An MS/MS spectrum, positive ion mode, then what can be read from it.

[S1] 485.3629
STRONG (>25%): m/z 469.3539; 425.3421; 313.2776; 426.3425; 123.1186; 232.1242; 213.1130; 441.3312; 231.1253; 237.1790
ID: Best ion formula, uncertain: C31H49O4+. A better scan would help confirm this. Some main peaks are unassigned, so the spectrum may be mixed. Elutes at 7.6 min.

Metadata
Species: Homo sapiens
Acquired on: maXis
Preparation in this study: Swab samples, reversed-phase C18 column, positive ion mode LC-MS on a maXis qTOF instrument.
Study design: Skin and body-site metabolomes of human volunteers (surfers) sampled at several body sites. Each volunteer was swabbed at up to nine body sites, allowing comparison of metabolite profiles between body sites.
Method: C18 column, positive mode, maXis
Material: swab, nose
Data set: Surferbiome Morocco
Tags: surferbiome, americangut
MassIVE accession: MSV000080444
